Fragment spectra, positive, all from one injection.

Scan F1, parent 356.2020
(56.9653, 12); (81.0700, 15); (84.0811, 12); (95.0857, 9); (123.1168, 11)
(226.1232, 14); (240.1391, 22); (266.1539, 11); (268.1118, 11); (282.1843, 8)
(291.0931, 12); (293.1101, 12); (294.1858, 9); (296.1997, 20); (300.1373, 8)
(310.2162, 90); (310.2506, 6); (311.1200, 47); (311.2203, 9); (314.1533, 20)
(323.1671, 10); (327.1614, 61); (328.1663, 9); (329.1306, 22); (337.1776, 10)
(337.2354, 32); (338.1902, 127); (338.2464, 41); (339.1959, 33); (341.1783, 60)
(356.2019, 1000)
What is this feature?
Probably not a sample metabolite as such: calcium adduct ion, CaC18H35NOCl+. Observed at 193 s.

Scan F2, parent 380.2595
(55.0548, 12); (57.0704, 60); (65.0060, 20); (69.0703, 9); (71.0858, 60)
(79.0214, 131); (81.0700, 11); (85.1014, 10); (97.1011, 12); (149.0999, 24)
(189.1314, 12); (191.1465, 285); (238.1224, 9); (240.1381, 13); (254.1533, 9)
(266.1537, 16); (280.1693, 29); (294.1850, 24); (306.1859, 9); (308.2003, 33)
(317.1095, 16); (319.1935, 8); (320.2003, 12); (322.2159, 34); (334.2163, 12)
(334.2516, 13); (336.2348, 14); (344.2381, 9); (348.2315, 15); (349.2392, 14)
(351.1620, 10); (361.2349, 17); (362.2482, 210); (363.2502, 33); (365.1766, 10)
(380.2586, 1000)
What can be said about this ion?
Mass differences fit H2O to 362.2482. Fragments with one fitting formula: 71.0858 C5H11+, 57.0704 C4H9+. Formula: undetermined. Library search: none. Observed at 204 s.

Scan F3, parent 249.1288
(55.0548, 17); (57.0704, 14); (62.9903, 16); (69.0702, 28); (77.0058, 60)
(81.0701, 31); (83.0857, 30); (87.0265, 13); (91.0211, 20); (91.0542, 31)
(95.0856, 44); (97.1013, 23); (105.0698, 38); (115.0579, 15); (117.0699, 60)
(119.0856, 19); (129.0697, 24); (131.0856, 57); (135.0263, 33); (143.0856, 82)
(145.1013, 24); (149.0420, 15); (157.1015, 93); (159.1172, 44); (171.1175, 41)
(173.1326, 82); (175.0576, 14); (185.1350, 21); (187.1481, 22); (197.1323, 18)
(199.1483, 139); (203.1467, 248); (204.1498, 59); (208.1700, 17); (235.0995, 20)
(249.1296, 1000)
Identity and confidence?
Ion formula C13H22NaOS+; adduct and structure open. This ion alone may not settle the call. Observed at 204 s.

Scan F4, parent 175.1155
(55.0548, 106) <C4H7+>; (56.9654, 20); (57.0704, 102) <C4H9+>; (58.9955, 20) <C2H3S+>; (62.9903, 105) <CH3OS+>
(67.0547, 29) <C5H7+>; (69.0702, 454) <C5H9+>; (70.0736, 13); (71.0859, 49) <C5H11+>; (73.0109, 20) <C3H5S+>
(77.0058, 244) <C2H5OS+ (C7H14 lost)>; (79.0214, 18); (81.0701, 63) <C6H9+ (C3H10OS lost)>; (83.0857, 198) <C6H11+ (C3H8OS lost)>; (87.0265, 25) <C4H7S+ (C5H12O lost)>
(91.0213, 74) <C3H7OS+ (C6H12 lost)>; (92.9000, 18); (93.0370, 25) <C3H9OS+ (C6H10 lost)>; (95.0857, 14); (97.1013, 68) <C7H13+ (C2H6OS lost)>
(101.0421, 29) <C5H9S+ (C4H10O lost)>; (105.0369, 31) <C4H9OS+ (C5H10 lost)>; (105.0699, 23); (111.1169, 23) <C8H15+ (CH4OS lost)>; (115.0581, 16)
(119.0529, 18) <C5H11OS+ (C4H8 lost)>; (119.0856, 30); (123.1171, 23) <C9H15+ (H4OS lost)>; (125.1328, 15); (133.1012, 25)
(133.9270, 17); (147.0682, 14); (147.1170, 13); (151.9380, 41); (161.0830, 16)
(175.1152, 1000) <C9H19OS+ precursor>
What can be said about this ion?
C9H19OS+; most likely C9H18OS as [M+H]+. No structure assigned. Observed at 205 s.

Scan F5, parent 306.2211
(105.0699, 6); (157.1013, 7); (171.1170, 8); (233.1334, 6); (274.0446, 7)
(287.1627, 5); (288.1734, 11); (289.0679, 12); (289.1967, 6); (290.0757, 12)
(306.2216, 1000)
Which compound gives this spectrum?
Ion formula C22H28N+; adduct and structure open. This scan alone may not settle the call. Observed at 206 s.

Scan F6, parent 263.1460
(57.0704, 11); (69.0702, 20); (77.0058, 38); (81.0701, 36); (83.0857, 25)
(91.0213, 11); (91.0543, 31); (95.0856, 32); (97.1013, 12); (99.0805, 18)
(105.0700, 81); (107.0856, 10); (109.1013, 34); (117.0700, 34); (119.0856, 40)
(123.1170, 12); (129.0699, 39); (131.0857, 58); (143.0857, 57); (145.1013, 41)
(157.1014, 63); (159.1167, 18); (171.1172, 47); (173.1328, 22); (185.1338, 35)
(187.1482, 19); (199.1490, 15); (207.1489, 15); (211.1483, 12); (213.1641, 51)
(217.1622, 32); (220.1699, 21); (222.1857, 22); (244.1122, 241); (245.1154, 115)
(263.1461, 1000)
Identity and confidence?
Fragments with one fitting formula: 173.1328 C13H17+, 171.1172 C13H15+, 159.1167 C12H15+, 157.1014 C12H13+, 145.1013 C11H13+, 143.0857 C11H11+, 131.0857 C10H11+, 129.0699 C10H9+, 123.1170 C9H15+, 119.0856 C9H11+, 117.0700 C9H9+, 109.1013 C8H13+, 105.0700 C8H9+, 95.0856 C7H11+, 91.0543 C7H7+, 83.0857 C6H11+, 81.0701 C6H9+, 69.0702 C5H9+. Formula: undetermined. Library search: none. Observed at 208 s.

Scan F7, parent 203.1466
(55.0547, 107) <C4H7+>; (57.0704, 60) <C4H9+>; (58.9955, 17) <C2H3S+>; (62.9903, 96) <CH3OS+>; (67.0545, 19) <C5H7+>
(69.0702, 191) <C5H9+>; (70.0736, 5); (71.0858, 71) <C5H11+>; (73.0109, 13) <C3H5S+>; (77.0058, 241) <C2H5OS+>
(81.0701, 31) <C6H9+>; (83.0857, 194) <C6H11+>; (85.1013, 42) <C6H13+>; (87.0265, 35) <C4H7S+>; (91.0212, 21) <C3H7OS+>
(95.0856, 47) <C7H11+>; (97.1013, 205) <C7H13+>; (98.1047, 7); (101.0420, 21) <C5H9S+>; (105.0371, 13) <C4H9OS+ (C7H14 lost)>
(109.1014, 19) <C8H13+ (C3H10OS lost)>; (111.1169, 40) <C8H15+ (C3H8OS lost)>; (115.0577, 13) <C6H11S+ (C5H12O lost)>; (119.0528, 8); (129.0734, 14) <C7H13S+ (C4H10O lost)>
(133.0684, 9); (147.0839, 18) <C7H15OS+ (C4H8 lost)>; (161.0996, 14) <C8H17OS+ (C3H6 lost)>; (203.1467, 1000) <C11H23OS+ precursor>
Which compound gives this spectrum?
C11H23OS+; most likely C11H22OS as [M+H]+. No structure assigned. Observed at 209 s.

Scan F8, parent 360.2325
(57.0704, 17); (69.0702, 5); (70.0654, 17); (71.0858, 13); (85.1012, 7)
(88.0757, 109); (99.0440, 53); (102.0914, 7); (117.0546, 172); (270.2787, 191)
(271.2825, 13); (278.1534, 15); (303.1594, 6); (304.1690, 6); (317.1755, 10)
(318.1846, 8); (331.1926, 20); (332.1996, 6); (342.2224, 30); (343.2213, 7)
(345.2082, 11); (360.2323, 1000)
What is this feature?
Mass differences fit H2O to 342.2224. Fragments with one fitting formula: 117.0546 C5H9O3+, 88.0757 C4H10NO+, 71.0858 C5H11+, 70.0654 C4H8N+, 57.0704 C4H9+. Formula: undetermined. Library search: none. Observed at 214 s.

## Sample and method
Source given for the study: environmental samples
Instrument: Q Exactive
Preparation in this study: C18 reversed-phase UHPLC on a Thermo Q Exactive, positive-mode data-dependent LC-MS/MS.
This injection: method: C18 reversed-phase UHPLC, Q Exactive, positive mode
Data set: EMP 500 Metabolomics
Tags: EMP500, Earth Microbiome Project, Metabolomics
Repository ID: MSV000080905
